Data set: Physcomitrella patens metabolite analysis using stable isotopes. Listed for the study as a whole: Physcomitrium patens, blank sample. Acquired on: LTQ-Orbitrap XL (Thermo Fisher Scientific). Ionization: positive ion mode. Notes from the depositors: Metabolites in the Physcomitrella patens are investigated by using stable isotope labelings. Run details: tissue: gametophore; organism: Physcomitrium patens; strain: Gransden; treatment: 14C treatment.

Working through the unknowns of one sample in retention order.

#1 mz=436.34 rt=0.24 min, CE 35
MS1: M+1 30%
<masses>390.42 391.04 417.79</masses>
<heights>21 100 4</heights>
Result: Tentative composition C26H46NO4+. The call may need more than this one scan.

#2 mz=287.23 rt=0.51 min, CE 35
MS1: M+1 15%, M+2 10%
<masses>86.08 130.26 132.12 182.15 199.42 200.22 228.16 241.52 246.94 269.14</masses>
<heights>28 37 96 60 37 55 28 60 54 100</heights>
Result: Tentative composition C15H31N2O3+. The call may need more than this one scan.

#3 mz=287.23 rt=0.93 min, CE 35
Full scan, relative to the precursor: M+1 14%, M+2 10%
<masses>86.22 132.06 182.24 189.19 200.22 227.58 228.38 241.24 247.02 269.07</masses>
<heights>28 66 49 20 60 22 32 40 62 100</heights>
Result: Tentative composition C15H31N2O3+. The call may need more than this one scan.

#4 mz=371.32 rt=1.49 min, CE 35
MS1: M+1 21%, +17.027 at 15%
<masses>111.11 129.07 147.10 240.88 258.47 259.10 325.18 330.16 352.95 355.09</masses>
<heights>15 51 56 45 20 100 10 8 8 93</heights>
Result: Tentative composition C22H43O4+. The call may need more than this one scan.

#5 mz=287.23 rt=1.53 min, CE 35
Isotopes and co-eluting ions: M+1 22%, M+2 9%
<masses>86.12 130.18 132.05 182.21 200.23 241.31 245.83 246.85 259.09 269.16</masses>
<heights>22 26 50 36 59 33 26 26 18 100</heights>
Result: Tentative composition C15H31N2O3+. The call may need more than this one scan.

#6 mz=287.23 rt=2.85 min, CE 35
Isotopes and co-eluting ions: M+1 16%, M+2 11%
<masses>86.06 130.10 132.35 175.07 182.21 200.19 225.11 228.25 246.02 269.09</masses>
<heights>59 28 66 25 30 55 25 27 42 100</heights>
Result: Tentative composition C15H31N2O3+. The call may need more than this one scan.

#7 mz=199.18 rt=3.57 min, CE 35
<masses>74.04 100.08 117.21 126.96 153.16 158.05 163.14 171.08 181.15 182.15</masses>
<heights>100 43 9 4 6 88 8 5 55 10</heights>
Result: Tentative composition C11H23N2O+. The call may need more than this one scan. The spectrum may be mixed.

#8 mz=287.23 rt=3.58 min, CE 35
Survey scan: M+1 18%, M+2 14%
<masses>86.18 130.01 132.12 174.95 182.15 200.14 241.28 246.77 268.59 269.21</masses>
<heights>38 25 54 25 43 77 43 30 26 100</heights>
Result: Tentative composition C15H31N2O3+. The call may need more than this one scan.

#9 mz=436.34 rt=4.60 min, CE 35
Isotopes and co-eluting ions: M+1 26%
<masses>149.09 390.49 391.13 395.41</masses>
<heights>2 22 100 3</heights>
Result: Tentative composition C26H46NO4+. The call may need more than this one scan.

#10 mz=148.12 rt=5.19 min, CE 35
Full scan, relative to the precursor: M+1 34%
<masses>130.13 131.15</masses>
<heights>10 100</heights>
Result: Tentative composition C6H15N2O2+. The selected precursor is its M+1 isotope peak.

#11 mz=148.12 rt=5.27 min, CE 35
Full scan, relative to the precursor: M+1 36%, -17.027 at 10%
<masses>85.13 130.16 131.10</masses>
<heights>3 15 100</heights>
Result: Tentative composition C6H15N2O2+. The selected precursor is its M+1 isotope peak.

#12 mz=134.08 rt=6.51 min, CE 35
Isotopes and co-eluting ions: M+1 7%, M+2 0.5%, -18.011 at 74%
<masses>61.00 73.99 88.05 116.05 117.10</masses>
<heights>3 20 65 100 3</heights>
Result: Tentative composition C5H12NO3+. The call may need more than this one scan.

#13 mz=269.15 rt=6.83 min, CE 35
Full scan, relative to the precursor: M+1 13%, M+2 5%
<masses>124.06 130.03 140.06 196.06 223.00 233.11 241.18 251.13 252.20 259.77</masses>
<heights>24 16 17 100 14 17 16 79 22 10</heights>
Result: Tentative composition C18H21O2+. The call may need more than this one scan.

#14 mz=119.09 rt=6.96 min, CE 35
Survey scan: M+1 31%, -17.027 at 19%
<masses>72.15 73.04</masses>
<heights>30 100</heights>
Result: Tentative composition C5H12NO2+. The selected precursor is its M+1 isotope peak.

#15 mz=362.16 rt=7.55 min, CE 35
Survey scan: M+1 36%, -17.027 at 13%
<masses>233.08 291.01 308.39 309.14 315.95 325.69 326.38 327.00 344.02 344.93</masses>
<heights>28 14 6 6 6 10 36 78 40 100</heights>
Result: Tentative composition C14H24N3O8+. The call may need more than this one scan.

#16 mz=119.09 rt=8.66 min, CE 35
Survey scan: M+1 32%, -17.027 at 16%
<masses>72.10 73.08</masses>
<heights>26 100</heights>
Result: Composition C5H12NO2+; not identified further. The selected precursor is its M+1 isotope peak.

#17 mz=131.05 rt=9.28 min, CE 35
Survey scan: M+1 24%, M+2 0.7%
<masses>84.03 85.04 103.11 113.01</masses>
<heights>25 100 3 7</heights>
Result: Tentative composition C5H8NO3+. The selected precursor is its M+1 isotope peak.

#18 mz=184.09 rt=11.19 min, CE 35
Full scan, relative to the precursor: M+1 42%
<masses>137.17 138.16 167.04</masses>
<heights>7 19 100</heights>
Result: Tentative composition C9H12NO3+. The selected precursor is its M+2 isotope peak.

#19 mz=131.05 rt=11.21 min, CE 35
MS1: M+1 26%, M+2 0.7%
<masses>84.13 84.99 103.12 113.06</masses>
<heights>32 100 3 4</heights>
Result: Tentative composition C5H8NO3+. The selected precursor is its M+1 isotope peak.

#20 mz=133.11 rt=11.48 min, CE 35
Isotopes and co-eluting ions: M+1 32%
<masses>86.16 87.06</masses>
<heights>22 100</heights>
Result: Tentative composition C6H14NO2+. The selected precursor is its M+1 isotope peak.

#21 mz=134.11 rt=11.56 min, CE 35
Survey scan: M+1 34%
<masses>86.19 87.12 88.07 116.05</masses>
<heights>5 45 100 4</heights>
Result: Tentative composition C6H14NO2+. The selected precursor is its M+2 isotope peak.

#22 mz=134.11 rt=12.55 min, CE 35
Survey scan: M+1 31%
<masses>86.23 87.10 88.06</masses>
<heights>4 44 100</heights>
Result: Composition C6H14NO2+; not identified further. The selected precursor is its M+2 isotope peak.

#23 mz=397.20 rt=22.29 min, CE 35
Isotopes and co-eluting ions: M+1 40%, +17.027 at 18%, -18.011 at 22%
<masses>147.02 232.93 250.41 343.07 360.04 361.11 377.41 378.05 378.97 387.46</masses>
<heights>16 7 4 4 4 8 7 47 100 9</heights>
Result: Tentative composition C22H30NaO5+. The call may need more than this one scan.

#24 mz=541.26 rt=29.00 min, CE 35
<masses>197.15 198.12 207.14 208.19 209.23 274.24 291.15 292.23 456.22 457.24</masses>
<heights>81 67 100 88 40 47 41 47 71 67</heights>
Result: Tentative composition C29H35FN3O6+. The selected precursor is its M+1 isotope peak.

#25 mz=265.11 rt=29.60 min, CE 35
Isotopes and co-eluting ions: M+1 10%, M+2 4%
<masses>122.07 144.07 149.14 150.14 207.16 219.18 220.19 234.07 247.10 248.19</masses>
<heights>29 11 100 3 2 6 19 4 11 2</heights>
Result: Tentative composition C12H17N4OS+. The call may need more than this one scan.

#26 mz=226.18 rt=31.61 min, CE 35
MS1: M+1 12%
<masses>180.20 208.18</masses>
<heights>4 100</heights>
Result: Tentative composition C13H24NO2+. This ion alone may not settle the call.

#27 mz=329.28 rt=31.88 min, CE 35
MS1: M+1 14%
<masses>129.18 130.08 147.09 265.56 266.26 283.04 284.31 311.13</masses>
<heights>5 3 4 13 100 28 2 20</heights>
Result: Tentative composition C18H37N2O3+. The call may need more than this one scan.

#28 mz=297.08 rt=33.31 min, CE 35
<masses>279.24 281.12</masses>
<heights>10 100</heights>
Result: Reads as siloxane background ion. This scan alone may not settle the call.

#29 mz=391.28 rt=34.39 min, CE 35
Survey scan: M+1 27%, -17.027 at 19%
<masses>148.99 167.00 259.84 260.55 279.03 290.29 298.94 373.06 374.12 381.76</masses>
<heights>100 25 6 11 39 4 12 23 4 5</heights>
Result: Tentative composition C24H39O4+. The call may need more than this one scan.

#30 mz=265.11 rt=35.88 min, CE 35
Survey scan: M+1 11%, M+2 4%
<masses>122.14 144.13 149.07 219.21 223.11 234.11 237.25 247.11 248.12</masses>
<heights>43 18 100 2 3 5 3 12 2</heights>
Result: Tentative composition C12H17N4OS+. The call may need more than this one scan.

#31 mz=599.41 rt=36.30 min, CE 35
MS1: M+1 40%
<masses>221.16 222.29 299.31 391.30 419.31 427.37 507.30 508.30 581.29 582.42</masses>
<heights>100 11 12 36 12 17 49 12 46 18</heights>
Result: Tentative composition C40H55O4+. The call may need more than this one scan.

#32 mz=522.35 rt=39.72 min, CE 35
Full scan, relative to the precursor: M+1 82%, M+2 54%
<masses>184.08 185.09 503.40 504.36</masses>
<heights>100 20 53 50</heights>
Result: Tentative composition C26H51NO7P+. The selected precursor is its M+2 isotope peak.

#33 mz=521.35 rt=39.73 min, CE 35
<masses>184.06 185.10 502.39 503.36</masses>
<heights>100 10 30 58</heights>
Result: Tentatively the lipid LPC 18:2 (C26H51NO7P, [M]+). The selected precursor is its M+1 isotope peak.

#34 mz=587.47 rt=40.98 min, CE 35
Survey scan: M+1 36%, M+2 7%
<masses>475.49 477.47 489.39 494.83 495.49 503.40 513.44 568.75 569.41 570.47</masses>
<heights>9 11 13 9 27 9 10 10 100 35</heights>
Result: Tentative composition C37H63O5+. This scan alone may not settle the call.
